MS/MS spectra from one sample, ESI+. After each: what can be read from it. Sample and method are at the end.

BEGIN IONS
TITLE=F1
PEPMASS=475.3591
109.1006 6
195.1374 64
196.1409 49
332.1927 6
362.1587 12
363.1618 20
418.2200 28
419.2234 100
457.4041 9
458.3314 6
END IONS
Ion formula probably C29H48NO4+. What was isolated is the M+1 isotope of that ion. tR 1621 s.

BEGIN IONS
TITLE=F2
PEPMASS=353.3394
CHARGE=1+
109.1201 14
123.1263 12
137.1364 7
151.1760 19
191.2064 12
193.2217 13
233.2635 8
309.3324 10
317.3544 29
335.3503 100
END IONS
The ion is C23H45O2+. A better scan would help confirm this. Much of the strong signal is not assigned to this ion. tR 1580 s.

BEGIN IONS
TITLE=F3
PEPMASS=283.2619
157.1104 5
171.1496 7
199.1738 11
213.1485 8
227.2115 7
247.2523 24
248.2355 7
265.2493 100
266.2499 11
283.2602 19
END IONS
Ion formula probably C18H35O2+. tR 1610 s.

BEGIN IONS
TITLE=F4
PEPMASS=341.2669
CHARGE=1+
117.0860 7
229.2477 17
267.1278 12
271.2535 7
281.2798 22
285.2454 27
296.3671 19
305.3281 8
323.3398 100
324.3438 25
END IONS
Ion formula probably C20H37O4+. Another ion of the same compound would help confirm this. tR 1566 s.

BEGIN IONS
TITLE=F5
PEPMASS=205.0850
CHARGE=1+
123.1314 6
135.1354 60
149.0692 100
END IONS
Ion formula probably C12H13O3+. Much of the strong signal is not assigned to this ion. tR 1636 s.

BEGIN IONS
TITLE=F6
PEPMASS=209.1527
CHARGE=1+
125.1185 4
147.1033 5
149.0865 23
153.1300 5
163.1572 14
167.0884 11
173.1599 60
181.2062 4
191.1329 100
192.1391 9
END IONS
The ion is C13H21O2+. A better scan would help confirm this. Much of the strong signal is not assigned to this ion. tR 1583 s.

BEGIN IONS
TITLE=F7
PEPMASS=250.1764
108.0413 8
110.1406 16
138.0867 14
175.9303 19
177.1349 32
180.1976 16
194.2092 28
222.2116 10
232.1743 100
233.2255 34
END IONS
Ion formula probably C13H25NNaO2+. Another ion of the same compound would help confirm this. tR 1633 s.

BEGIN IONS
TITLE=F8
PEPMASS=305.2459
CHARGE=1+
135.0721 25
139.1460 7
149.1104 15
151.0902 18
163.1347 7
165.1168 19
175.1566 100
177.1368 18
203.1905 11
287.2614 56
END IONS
The ion is C20H33O2+. A better scan would help confirm this. Much of the strong signal is not assigned to this ion. tR 1582 s.

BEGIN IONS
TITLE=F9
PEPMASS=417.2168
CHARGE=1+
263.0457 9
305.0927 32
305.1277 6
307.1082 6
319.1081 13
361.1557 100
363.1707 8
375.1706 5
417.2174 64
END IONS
Neutral losses: C4H8 to 361.1557. Ranked ion formulas (unconfirmed): C24H34O4P+, score 0.44. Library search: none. tR 1610 s.

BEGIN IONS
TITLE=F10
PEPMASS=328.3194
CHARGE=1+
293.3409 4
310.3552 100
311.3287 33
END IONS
Ion formula probably C20H42NO2+. Much of the strong signal is not assigned to this ion. tR 1605 s.

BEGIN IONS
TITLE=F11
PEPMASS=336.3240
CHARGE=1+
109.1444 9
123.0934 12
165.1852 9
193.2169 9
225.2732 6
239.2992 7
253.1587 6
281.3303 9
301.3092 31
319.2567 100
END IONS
The ion is C22H42NO+. A better scan would help confirm this. Much of the strong signal is not assigned to this ion. tR 1626 s.

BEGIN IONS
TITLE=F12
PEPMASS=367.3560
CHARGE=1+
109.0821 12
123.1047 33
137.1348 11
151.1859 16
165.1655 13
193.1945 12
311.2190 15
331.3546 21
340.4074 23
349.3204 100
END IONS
The ion is C24H47O2+. A better scan would help confirm this. Much of the strong signal is not assigned to this ion. tR 1579 s.

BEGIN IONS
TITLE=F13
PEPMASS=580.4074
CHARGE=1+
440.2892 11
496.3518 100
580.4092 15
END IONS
Ion formula probably C35H54N3O4+. Confidence 0.64. tR 1636 s.

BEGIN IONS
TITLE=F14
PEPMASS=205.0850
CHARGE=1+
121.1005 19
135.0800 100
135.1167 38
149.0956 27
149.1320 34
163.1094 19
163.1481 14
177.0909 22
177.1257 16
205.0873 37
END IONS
Neutral losses: CO to 177.0909. Ion formula probably C12H13O3+. Confidence 0.71. tR 1569 s.

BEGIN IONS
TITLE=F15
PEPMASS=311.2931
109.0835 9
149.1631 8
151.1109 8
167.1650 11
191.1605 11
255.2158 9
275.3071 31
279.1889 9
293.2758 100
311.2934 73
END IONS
Ion formula probably C20H39O2+. Much of the strong signal is not assigned to this ion. tR 1641 s.

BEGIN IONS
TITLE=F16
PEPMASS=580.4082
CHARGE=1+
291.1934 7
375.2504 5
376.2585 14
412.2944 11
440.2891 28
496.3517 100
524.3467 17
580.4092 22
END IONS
Neutral losses: C4H8 to 524.3467. Ion formula probably C35H54N3O4+. Confidence 0.61. tR 1567 s.

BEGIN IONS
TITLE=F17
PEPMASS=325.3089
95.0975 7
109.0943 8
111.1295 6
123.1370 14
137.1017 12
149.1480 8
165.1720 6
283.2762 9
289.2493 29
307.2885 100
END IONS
The ion is C21H41O2+. A better scan would help confirm this. Much of the strong signal is not assigned to this ion. tR 1601 s.

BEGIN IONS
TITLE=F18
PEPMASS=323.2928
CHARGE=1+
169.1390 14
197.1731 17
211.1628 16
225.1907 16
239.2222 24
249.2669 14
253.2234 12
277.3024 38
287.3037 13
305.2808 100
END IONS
The ion is C21H39O2+. A better scan would help confirm this. Much of the strong signal is not assigned to this ion. tR 1617 s.

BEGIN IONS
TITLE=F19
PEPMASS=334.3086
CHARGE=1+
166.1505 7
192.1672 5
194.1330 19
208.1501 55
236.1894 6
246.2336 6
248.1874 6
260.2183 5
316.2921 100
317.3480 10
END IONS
The ion is C22H40NO+. A better scan would help confirm this. Much of the strong signal is not assigned to this ion. tR 1583 s.

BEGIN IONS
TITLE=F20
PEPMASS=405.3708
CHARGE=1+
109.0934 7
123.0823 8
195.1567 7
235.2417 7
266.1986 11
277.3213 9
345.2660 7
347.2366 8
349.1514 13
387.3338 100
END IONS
Ion formula probably C27H49O2+. A better scan would help confirm this. Much of the strong signal is not assigned to this ion. tR 1553 s.

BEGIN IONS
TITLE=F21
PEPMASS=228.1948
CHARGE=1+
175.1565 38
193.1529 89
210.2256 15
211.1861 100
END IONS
Ion formula probably C13H26NO2+. Much of the strong signal is not assigned to this ion. tR 1577 s.

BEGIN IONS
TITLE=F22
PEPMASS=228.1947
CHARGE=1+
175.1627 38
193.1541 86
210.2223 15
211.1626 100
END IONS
The ion is C13H26NO2+. A better scan would help confirm this. Much of the strong signal is not assigned to this ion. tR 1643 s.

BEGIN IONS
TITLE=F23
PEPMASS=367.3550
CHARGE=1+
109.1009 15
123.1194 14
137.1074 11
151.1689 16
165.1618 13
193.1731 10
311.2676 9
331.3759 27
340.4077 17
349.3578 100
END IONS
Ion formula probably C24H47O2+. Much of the strong signal is not assigned to this ion. tR 1645 s.

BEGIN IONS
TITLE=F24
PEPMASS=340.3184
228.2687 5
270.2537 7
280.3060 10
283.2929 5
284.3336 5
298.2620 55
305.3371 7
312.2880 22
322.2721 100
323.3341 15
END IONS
Neutral losses: C2H4 to 312.2880. Ion formula probably C21H42NO2+. A better scan would help confirm this. tR 1567 s.

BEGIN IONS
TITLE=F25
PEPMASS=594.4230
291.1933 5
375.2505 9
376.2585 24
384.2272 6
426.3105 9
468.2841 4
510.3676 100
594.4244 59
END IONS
Ranked ion formulas (unconfirmed): C34H61NO5P+, score 0.73; C36H56N3O4+, score 0.27. If right, neutral C34H60NO5P, [M+H]+. If C34H61NO5P+: assigned ions: 510.3676 C29H53NO4P+, 468.2841 C25H43NO5P+, 426.3105 C24H45NO3P+, 384.2272 C20H35NO4P+, 376.2585 C19H39NO4P+. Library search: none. tR 1626 s.

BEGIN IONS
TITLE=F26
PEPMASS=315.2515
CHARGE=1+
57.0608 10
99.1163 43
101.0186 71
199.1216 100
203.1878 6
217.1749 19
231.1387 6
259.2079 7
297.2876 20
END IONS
The ion is C18H35O4+. A better scan would help confirm this. Much of the strong signal is not assigned to this ion. tR 1575 s.

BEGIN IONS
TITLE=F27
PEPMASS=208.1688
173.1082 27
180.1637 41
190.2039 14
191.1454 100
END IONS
Ion formula probably C13H22NO+. tR 1623 s.

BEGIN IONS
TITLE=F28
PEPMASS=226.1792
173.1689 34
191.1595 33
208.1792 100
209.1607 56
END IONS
The ion is C13H24NO2+. A better scan would help confirm this. Much of the strong signal is not assigned to this ion. tR 1578 s.

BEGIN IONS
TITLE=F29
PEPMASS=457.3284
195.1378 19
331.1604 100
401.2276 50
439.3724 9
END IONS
Ion formula probably C29H45O4+. Another ion of the same compound would help confirm this. Much of the strong signal is not assigned to this ion. tR 1634 s.

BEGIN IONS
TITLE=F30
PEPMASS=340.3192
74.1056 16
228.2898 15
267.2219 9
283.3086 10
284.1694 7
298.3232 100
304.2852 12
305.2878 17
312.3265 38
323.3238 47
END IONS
Ion formula probably C21H42NO2+. Confidence 0.83. tR 1631 s.

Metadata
Organism or sample type: Homo sapiens
MS platform: LTQ Orbitrap Velos
Time: 36 h
Method: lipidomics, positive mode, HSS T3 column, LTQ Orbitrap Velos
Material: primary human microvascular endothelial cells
Treatment: mock infection
Extract: MPLEx chloroform phase (lipids)
Data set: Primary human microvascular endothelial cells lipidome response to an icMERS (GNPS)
